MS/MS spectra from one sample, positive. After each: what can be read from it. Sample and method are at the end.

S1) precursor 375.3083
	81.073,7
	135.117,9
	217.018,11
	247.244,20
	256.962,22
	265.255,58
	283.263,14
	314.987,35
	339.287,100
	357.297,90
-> Mass differences fit H2O to 357.297, 2 H2O to 339.287. Ion formula probably C21H43O5+. Another ion of the same compound would help confirm this. RT = 79 s

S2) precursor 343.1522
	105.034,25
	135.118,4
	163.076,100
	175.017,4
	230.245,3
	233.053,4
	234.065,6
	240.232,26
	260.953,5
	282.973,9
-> [M+H]+ of C20H22O5; best candidate, uncertain: Di(propylene glycol) dibenzoate, CC(COCC(C)OC(=O)c1ccccc1)OC(=O)c1ccccc1. Likely class: Benzene and substituted derivatives. A better scan would help confirm this. Estimated probability 0.57. RT = 62 s.
Possible structures for C20H22O5 [M+H]+ (probability): 57% Di(propylene glycol) dibenzoate, CC(COCC(C)OC(=O)c1ccccc1)OC(=O)c1ccccc1; 10% 2-(2-benzoyloxypropoxy)propyl benzoate, CC(COC(=O)c1ccccc1)OCC(C)OC(=O)c1ccccc1; 9% 3-(3-benzoyloxypropoxy)propyl benzoate, O=C(OCCCOCCCOC(=O)c1ccccc1)c1ccccc1; 8% 2-(1-benzoyloxypropan-2-yloxy)propyl benzoate, CC(COC(=O)c1ccccc1)OC(C)COC(=O)c1ccccc1; 16% something else

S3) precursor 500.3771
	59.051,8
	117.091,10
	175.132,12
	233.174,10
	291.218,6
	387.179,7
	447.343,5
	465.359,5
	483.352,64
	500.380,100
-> Mass differences fit NH3 to 483.352. Tentatively PPG (8), CC(O)COC(C)COC(C)COC(C)COC(C)COC(C)COC(C)COC(C)CO or a related isomer (C24H50O9, [M+NH4]+). Likely class: Organooxygen compounds. A better scan would help confirm this. Estimated probability 0.60. RT = 35 s.
Possible structures for C24H50O9 [M+NH4]+ (probability): 23% PPG (8), CC(O)COC(C)COC(C)COC(C)COC(C)COC(C)COC(C)COC(C)CO; 77% something else

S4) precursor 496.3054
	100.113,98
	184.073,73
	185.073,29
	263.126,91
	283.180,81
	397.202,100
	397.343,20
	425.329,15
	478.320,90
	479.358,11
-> By mass alone: 100.113 C6H14N+. No confident formula. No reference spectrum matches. RT = 73 s

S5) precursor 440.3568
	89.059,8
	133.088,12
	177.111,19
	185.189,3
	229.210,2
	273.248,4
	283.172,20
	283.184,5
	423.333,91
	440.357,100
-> Mass differences fit NH3 to 423.333. Assigned ions: 423.333 C22H47O7+, 177.111 C8H17O4+, 89.059 C4H9O2+. Tentatively CCCCCCCCCCOCCOCCOCCOCCOCCOCCO or a related isomer (C22H46O7, [M+NH4]+). Likely class: Organooxygen compounds. Estimated probability 0.54. RT = 72 s.
Possible structures for C22H46O7 [M+NH4]+ (probability): 54% CCCCCCCCCCOCCOCCOCCOCCOCCOCCO; 4% CCCCCC(CCC)COCCOCCOCCOCCOCCOCCO; 4% CCCCCCCC(C)COCCOCCOCCOCCOCCOCCO; 3% CC(C)CCCCCCCOCCOCCOCCOCCOCCOCCO; 35% something else

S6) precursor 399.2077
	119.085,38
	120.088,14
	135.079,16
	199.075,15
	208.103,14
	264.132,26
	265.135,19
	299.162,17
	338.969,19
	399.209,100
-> By mass alone: 119.085 C9H11+. No confident formula. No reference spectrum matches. RT = 72 s

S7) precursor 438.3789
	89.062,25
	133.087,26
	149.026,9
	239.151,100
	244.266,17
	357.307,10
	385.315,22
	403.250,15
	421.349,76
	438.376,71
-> Ion formula C23H52NO6+; adduct and structure open. A better scan would help confirm this. RT = 79 s

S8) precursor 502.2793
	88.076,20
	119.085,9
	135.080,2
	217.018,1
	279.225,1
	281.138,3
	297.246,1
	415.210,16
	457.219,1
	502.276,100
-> Ranked ion formulas (unconfirmed): C28H40NO7+, score 0.65. If C28H40NO7+: fragment formulas: 457.219 C26H33O7+, 415.210 C24H31O6+, 281.138 C15H21O5+, 135.080 C9H11O+, 119.085 C9H11+, 88.076 C4H10NO+. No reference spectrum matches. RT = 41 s

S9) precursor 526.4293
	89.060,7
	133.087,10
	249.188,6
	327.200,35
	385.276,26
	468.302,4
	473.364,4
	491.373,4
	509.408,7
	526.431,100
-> Assigned ions: 509.408 C27H57O8+, 327.200 C14H31O8+. Ion formula probably C27H60NO8+. Estimated probability 0.58. RT = 70 s.
Possible structures for C27H56O8 [M+NH4]+ (probability): 25% CCCCCCCCCCCCCOCCOCCOCCOCCOCCOCCOCCO; 5% CC(C)CCCCCCCCCCOCCOCCOCCOCCOCCOCCOCCO; 70% something else

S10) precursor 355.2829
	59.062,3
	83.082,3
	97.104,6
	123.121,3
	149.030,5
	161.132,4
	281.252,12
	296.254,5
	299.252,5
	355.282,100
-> Ion formula probably C21H39O4+. RT = 72 s

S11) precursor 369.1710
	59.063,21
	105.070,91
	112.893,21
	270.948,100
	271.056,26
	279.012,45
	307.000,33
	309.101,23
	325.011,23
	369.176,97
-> Ion formula probably C22H25O5+. A better scan would help confirm this. RT = 33 s

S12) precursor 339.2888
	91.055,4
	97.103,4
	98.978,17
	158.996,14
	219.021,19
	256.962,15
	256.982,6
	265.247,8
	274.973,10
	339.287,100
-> Ion formula probably C21H39O3+. Another ion of the same compound would help confirm this. RT = 81 s

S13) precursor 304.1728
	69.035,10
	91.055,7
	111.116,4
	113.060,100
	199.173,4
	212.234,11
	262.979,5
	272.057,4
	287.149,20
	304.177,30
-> [M+NH4]+ of C14H22O6; best candidate, uncertain: C=C(C)C(=O)OCCOCCOCCOC(=O)C(=C)C. A better scan would help confirm this. Estimated probability 0.67. RT = 63 s.
Possible structures for C14H22O6 [M+NH4]+ (probability): 67% C=C(C)C(=O)OCCOCCOCCOC(=O)C(=C)C; 33% something else

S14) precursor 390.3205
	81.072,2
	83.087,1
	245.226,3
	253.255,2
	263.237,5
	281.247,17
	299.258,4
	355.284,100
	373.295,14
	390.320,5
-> Mass differences fit NH3 to 373.295, H2O + NH3 to 355.284. Assigned ions: 355.284 C21H39O4+, 281.247 C18H33O2+. Likely formula C21H40O5 ([M+NH4]+, ion C21H44NO5+). Likely class: Glycerolipids. Estimated probability 0.99. RT = 76 s

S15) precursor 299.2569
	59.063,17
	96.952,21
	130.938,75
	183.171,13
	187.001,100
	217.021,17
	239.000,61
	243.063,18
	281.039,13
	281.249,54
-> Ion formula probably C18H35O3+. Some main peaks are unassigned, so the spectrum may be mixed. RT = 68 s

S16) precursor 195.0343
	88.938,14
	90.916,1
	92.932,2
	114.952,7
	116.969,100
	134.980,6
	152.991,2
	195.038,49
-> Reads as inorganic or metal-containing ion. Estimated probability 0.80. RT = 84 s

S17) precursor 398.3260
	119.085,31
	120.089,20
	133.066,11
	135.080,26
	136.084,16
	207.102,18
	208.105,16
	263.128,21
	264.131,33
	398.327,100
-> Peaks explained: 135.080 C9H11O+, 119.085 C9H11+. Ion formula probably C23H44NO4+. RT = 74 s

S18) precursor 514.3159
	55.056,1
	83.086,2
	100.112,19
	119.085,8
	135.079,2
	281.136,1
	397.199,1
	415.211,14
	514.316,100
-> Ranked ion formulas (unconfirmed): C30H44NO6+, score 0.69. If C30H44NO6+: fragments: 415.211 C24H31O6+, 135.079 C9H11O+, 119.085 C9H11+, 100.112 C6H14N+, 83.086 C6H11+. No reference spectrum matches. RT = 39 s

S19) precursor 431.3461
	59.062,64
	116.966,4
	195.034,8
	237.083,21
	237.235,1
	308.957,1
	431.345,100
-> Ion formula C23H47N2O5+; adduct and structure open. Another ion of the same compound would help confirm this. RT = 76 s

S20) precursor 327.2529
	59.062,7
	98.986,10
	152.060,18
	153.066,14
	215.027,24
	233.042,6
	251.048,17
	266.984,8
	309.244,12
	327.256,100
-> Mass differences fit H2O to 309.244. Ion formula probably C19H35O4+. This spectrum alone may not be enough to confirm it. RT = 67 s

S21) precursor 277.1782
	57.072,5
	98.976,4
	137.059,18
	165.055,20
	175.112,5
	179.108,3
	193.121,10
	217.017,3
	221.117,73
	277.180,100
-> Mass differences fit C4H8 to 221.117. Fragment formulas: 221.117 C13H17O3+, 175.112 C12H15O+, 165.055 C9H9O3+, 137.059 C8H9O2+. Ion formula probably C17H25O3+. Estimated probability 0.80. RT = 51 s

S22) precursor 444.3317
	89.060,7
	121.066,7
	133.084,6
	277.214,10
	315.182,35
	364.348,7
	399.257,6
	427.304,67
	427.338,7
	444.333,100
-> Mass differences fit NH3 to 427.304. [M+NH4]+ of C24H42O6; best candidate, uncertain: CC(C)(C)CC(C)(C)c1ccc(OCCOCCOCCOCCOCCO)cc1. A better scan would help confirm this. Estimated probability 0.70. RT = 77 s.
Possible structures for C24H42O6 [M+NH4]+ (probability): 70% CC(C)(C)CC(C)(C)c1ccc(OCCOCCOCCOCCOCCO)cc1; 3% CCCCCC(C)(C)c1ccc(OCCOCCOCCOCCOCCO)cc1; 27% something else

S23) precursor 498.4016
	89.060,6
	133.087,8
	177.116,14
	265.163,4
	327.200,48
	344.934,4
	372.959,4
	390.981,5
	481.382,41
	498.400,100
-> Ion formula C25H56NO8+; adduct and structure open. Likely class: Organooxygen compounds. A better scan would help confirm this. Estimated probability 0.97. RT = 84 s

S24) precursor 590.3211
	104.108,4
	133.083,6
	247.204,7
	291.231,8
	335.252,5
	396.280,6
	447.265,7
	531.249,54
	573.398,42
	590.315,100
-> Mass differences fit C3H9N to 531.249. By mass alone: 104.108 C5H14NO+. No confident formula. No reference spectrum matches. RT = 80 s

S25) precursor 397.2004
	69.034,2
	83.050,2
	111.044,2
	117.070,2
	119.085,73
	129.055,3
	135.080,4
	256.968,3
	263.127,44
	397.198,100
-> Assigned ions: 263.127 C15H19O4+, 135.080 C9H11O+, 119.085 C9H11+. Ion formula C24H29O5+; adduct and structure open. Estimated probability 0.94. RT = 64 s.
Possible structures for C24H30O6 [M+H-H2O]+ (probability): 21% Dimethyldibenzylidene sorbitol, Cc1ccc(C2OC3COC(c4ccc(C)c(C)c4)OC3C(C(O)CO)O2)cc1C; 4% Cc1ccc(C)c(C2OC3COC(c4cc(C)ccc4C)OC3C(C(O)CO)O2)c1; 75% something else

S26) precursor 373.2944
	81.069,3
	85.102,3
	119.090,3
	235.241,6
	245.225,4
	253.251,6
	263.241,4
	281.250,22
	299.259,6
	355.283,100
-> Mass differences fit H2O to 355.283. Tentatively the lipid MG 18:1;O (C21H40O5, [M+H]+). A better scan would help confirm this. Estimated probability 0.55. RT = 78 s

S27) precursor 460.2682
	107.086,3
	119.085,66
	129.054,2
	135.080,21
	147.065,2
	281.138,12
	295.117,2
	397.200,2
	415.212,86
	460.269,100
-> Mass differences fit C2H7N to 415.212. Fragment formulas: 415.212 C24H31O6+, 135.080 C9H11O+, 119.085 C9H11+. Ion formula probably C26H38NO6+. Estimated probability 0.59. RT = 43 s

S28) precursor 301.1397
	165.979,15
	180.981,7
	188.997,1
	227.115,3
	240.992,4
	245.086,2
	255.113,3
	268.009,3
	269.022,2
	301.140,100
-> Ion formula probably C16H22NaO4+. RT = 72 s

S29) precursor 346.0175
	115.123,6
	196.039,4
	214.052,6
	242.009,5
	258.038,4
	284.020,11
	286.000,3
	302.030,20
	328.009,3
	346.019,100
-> Reads as metal adduct ion. Estimated probability 0.65. RT = 33 s

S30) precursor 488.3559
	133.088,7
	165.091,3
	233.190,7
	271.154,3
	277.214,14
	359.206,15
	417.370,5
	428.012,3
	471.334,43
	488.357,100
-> Peaks explained: 471.334 C26H47O7+, 359.206 C18H31O7+, 271.154 C14H23O5+, 233.190 C16H25O+. [M+NH4]+ of C26H46O7, probably CC(C)(C)CC(C)(C)c1ccc(OCCOCCOCCOCCOCCOCCO)cc1. Likely class: Benzene and substituted derivatives. Estimated probability 0.76. RT = 77 s.
Possible structures for C26H46O7 [M+NH4]+ (probability): 76% CC(C)(C)CC(C)(C)c1ccc(OCCOCCOCCOCCOCCOCCO)cc1; 24% something else

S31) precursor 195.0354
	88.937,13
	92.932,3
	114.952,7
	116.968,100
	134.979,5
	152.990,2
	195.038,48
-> Reads as inorganic or metal-containing ion. Estimated probability 0.80. RT = 63 s

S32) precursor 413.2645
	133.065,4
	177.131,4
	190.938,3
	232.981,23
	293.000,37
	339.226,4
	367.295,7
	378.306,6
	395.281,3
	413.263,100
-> Ion formula probably C24H38NaO4+. RT = 76 s

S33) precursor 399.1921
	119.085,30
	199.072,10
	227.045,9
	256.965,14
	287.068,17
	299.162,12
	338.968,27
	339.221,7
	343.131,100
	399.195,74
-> Mass differences fit C4H8 to 343.131. Ranked ion formulas (unconfirmed): C22H27N2O5+, score 0.12. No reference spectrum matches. RT = 59 s

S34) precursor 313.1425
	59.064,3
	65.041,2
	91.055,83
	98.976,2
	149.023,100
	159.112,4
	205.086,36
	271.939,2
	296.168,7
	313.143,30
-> Fragment formulas: 205.086 C12H13O3+, 149.023 C8H5O3+, 91.055 C7H7+. [M+H]+ of C19H20O4; probably Benzyl butyl phthalate, CCCCOC(=O)c1ccccc1C(=O)OCc1ccccc1 or a near isomer. Estimated probability 0.80. RT = 66 s.
Possible structures for C19H20O4 [M+H]+ (probability): 46% Benzyl butyl phthalate, CCCCOC(=O)c1ccccc1C(=O)OCc1ccccc1; 54% something else

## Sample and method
Organism or sample type: Homo sapiens
Run details: method: positive mode QTOF; material: fasted plasma; clinical group: healthy control
Study: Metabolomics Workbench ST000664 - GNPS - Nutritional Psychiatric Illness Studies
